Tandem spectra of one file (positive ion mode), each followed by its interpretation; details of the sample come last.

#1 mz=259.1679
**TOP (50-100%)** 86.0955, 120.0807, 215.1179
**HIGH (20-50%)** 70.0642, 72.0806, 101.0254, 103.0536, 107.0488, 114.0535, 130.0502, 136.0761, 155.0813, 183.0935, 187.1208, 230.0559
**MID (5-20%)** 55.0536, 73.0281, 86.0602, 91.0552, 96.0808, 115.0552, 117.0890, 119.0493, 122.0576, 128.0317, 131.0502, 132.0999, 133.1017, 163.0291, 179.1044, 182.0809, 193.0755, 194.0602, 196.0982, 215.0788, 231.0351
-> Fragments with one fitting formula: 133.1017 C10H13+, 103.0536 C8H7+, 96.0808 C6H10N+, 86.0955 C5H12N+, 73.0281 C3H5O2+, 72.0806 C4H10N+, 70.0642 C4H8N+, 55.0536 C4H7+. Possible markers: 86.0955 (leucine or isoleucine immonium), 70.0642 (proline immonium). No formula scored well. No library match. Observed at 140 s.

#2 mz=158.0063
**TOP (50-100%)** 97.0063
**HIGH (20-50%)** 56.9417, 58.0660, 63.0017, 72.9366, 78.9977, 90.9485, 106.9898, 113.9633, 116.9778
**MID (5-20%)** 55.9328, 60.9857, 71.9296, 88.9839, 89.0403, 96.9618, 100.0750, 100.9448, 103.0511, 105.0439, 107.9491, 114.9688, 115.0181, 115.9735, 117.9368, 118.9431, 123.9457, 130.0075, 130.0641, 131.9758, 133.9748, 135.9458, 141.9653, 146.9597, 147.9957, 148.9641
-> No formula scored well. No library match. Observed at 25 s.

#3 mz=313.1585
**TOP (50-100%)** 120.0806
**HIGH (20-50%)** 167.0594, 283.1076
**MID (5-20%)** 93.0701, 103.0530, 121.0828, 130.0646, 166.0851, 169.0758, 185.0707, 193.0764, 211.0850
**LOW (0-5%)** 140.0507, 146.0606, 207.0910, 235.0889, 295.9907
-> Likely Phe-Phe, NC(Cc1ccccc1)C(=O)NC(Cc1ccccc1)C(=O)O or a close isomer (C18H20N2O3, [M+H]+). (p = 0.79). Observed at 134 s.
Assigned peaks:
  93.0701 = C7H9+
  103.0530 = C8H7+
  120.0806 = C8H10N+
  130.0646 = C9H8N+
  146.0606 = C9H8NO+
  166.0851 = C9H12NO2+
  167.0594 = C11H7N2+
  169.0758 = C11H9N2+
  185.0707 = C11H9N2O+
  193.0764 = C13H9N2+
  207.0910 = C14H11N2+
  211.0850 = C13H11N2O+
  283.1076 = C16H15N2O3+ loss of C2H6
Chance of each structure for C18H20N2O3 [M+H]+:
  Phe-Phe, NC(Cc1ccccc1)C(=O)NC(Cc1ccccc1)C(=O)O: 79%
  something else: 21%

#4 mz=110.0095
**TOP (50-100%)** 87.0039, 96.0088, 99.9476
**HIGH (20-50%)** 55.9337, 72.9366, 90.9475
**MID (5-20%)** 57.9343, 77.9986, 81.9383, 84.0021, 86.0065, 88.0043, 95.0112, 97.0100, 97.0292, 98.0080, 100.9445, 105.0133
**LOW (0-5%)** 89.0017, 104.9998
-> No formula scored well. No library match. Observed at 45 s.

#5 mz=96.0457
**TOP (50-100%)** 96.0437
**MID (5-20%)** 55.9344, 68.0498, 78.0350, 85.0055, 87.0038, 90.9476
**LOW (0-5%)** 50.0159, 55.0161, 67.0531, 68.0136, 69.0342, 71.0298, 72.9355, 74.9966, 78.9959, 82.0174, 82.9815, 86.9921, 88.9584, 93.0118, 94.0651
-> Tentative composition C5H6NO+. This spectrum alone may not be enough to confirm it. Observed at 57 s.

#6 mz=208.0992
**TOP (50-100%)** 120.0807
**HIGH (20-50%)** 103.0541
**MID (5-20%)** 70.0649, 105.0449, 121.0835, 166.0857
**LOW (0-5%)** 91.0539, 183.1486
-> Likely N-acetylphenylalanine, CC(=O)NC(Cc1ccccc1)C(=O)O (C11H13NO3, [M+H]+). Likely class: Carboxylic acids and derivatives. (p = 0.85). Observed at 130 s.
Assigned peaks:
  70.0649 = C4H8N+
  91.0539 = C7H7+ benzyl/tropylium
  103.0541 = C8H7+
  120.0807 = C8H10N+ phenylalanine immonium
  166.0857 = C9H12NO2+ loss of C2H2O
Chance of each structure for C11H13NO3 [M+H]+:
  N-acetylphenylalanine, CC(=O)NC(Cc1ccccc1)C(=O)O: 85%
  something else: 15%

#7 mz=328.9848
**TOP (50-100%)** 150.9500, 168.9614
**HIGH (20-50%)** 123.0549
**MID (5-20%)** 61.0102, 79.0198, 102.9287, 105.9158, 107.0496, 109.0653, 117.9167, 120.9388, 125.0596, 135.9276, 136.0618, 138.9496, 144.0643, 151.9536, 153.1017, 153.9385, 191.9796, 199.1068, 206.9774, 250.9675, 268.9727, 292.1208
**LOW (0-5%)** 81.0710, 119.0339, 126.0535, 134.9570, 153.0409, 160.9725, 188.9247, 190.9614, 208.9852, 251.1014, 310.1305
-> Fragments with one fitting formula: 109.0653 C7H9O+, 107.0496 C7H7O+. Candidate ion formulas, none certain: C10H11FKN2O3S2+ 0.12. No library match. Observed at 64 s.

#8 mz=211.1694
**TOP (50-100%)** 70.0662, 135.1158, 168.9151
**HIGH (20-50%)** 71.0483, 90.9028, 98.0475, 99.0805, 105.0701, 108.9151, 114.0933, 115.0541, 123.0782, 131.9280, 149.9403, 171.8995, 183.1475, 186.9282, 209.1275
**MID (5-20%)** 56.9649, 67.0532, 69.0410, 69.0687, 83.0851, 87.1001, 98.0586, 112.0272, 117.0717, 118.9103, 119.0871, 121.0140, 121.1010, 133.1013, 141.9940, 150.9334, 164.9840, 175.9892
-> Fragments with one fitting formula: 135.1158 C10H15+, 121.1010 C9H13+, 83.0851 C6H11+, 69.0687 C5H9+. No formula scored well. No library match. Observed at 28 s.

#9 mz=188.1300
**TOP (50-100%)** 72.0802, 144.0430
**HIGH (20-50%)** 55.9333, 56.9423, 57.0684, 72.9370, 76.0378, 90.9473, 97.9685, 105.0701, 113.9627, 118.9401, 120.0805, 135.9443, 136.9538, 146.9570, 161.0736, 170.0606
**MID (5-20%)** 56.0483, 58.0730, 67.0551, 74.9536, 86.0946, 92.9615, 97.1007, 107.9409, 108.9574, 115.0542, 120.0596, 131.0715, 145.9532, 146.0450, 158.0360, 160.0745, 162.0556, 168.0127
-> C9H18NO3+; most likely C9H17NO3 as [M+H]+. No structure assigned. Some main peaks are unassigned, so the spectrum may be mixed. Observed at 137 s.

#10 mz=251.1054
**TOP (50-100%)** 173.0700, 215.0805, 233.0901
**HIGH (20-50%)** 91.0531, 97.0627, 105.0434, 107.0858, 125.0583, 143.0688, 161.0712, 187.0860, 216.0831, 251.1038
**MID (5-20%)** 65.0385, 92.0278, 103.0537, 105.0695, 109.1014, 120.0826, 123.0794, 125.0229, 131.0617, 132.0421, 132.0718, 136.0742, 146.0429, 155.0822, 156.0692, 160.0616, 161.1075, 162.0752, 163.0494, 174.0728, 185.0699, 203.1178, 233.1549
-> C12H15N2O4+; most likely C12H14N2O4 as [M+H]+. No structure assigned. (p = 0.80). Observed at 102 s.
Assigned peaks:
  65.0385 = C5H5+
  91.0531 = C7H7+
  103.0537 = C8H7+
  105.0434 = C6H5N2+
  105.0695 = C8H9+
  107.0858 = C8H11+
  109.1014 = C8H13+
  123.0794 = C8H11O+
  125.0229 = C6H5O3+
  143.0688 = C7H11O3+
  155.0822 = C7H11N2O2+ loss of C5H4O2
  161.0712 = C9H9N2O+ loss of C3H6O3
  161.1075 = C10H13N2+ loss of C2H2O4
  162.0752 = C6H12NO4+ loss of C6H3N
  163.0494 = C8H7N2O2+ loss of C4H8O2
  173.0700 = C10H9N2O+ loss of C2H6O3
  185.0699 = C11H9N2O+ loss of CH6O3
  187.0860 = C11H11N2O+ loss of CH2O2 + H2O
  215.0805 = C12H11N2O2+ loss of 2 H2O
  233.0901 = C12H13N2O3+ loss of H2O
  251.1038 = C12H15N2O4+ precursor
Chance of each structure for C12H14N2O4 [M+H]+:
  OCC(O)C(O)C(O)c1cnc2ccccc2n1: 21%
  2-(furan-2-yl)-6-(2S,3S,4-trihydroxybutyl)pyrazine, OCC(O)C(O)Cc1cncc(-c2ccco2)n1: 13%
  2-(furan-2-yl)-5-(2S,3S,4-trihydroxybutyl)pyrazine, OCC(O)C(O)Cc1cnc(-c2ccco2)cn1: 9%
  something else: 57%

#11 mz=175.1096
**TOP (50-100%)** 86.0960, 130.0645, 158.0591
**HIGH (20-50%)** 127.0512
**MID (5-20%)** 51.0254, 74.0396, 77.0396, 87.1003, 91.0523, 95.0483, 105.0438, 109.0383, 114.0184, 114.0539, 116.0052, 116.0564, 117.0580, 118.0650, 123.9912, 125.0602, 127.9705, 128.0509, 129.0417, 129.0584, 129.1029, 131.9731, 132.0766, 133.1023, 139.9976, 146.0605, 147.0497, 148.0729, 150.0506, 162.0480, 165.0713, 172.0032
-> C7H15N2O3+; most likely C7H14N2O3 as [M+H]+. No structure assigned. Observed at 92 s.

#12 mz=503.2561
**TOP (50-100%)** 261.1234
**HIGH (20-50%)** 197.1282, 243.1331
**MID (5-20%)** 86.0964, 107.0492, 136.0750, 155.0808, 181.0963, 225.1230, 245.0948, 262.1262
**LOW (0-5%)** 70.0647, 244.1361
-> Tentative composition C25H35N4O7+. (p = 0.52). Observed at 84 s.
Assigned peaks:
  70.0647 = C4H8N+
  86.0964 = C5H12N+
  107.0492 = C7H7O+
  136.0750 = C8H10NO+
  155.0808 = C7H11N2O2+
  181.0963 = C9H13N2O2+
  197.1282 = C10H17N2O2+
  225.1230 = C11H17N2O3+
  243.1331 = C11H19N2O4+
  245.0948 = C18H13O+
  261.1234 = C14H17N2O3+

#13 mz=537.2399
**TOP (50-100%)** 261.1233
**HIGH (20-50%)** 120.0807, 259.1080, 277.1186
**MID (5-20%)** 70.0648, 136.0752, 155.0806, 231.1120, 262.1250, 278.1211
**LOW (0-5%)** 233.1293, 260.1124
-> Tentative composition C28H33N4O7+. (p = 0.79). Observed at 90 s.
Assigned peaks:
  70.0648 = C4H8N+
  120.0807 = C8H10N+
  136.0752 = C8H10NO+
  155.0806 = C7H11N2O2+
  231.1120 = C13H15N2O2+
  233.1293 = C13H17N2O2+
  259.1080 = C14H15N2O3+
  261.1233 = C14H17N2O3+
  277.1186 = C14H17N2O4+

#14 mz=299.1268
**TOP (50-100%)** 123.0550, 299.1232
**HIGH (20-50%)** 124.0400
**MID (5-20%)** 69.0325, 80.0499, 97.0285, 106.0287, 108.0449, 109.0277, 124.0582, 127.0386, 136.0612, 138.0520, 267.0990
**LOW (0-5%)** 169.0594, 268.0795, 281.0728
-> C13H19N2O6+; most likely C13H18N2O6 as [M+H]+. No structure assigned. (p = 0.73). Observed at 55 s.
Assigned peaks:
  69.0325 = C4H5O+
  80.0499 = C5H6N+
  97.0285 = C5H5O2+
  106.0287 = C6H4NO+
  108.0449 = C6H6NO+
  109.0277 = C6H5O2+
  123.0550 = C6H7N2O+
  124.0400 = C6H6NO2+
  127.0386 = C6H7O3+
  136.0612 = C4H10NO4+
  169.0594 = C7H9N2O3+
  268.0795 = C12H14NO6+ loss of CH5N
  299.1232 = C13H19N2O6+ precursor

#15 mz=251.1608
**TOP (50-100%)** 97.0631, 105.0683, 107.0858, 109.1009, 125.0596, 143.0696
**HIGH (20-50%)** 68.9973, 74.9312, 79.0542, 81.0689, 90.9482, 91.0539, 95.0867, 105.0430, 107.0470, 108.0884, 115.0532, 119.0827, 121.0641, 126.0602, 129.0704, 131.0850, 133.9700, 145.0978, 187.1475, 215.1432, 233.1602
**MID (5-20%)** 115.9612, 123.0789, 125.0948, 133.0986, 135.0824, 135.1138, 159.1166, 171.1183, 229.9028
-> Fragments with one fitting formula: 109.1009 C8H13+. No formula scored well. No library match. Observed at 21 s.

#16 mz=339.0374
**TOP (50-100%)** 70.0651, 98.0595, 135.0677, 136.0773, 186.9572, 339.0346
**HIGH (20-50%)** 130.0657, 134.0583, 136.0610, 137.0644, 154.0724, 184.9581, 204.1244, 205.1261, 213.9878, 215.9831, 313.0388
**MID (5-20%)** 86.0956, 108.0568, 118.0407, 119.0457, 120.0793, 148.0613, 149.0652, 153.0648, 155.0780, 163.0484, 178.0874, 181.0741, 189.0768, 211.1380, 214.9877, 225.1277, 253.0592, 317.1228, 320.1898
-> Fragments with one fitting formula: 130.0657 C9H8N+, 86.0956 C5H12N+, 70.0651 C4H8N+. Possible markers: 130.0657 (indole methylene), 86.0956 (leucine or isoleucine immonium), 70.0651 (proline immonium). No formula scored well. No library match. Observed at 144 s.

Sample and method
MS platform: Xevo G2 Q-Tof
Run type: medium control
Title: Stachybotrys at
Tags: spirolactans
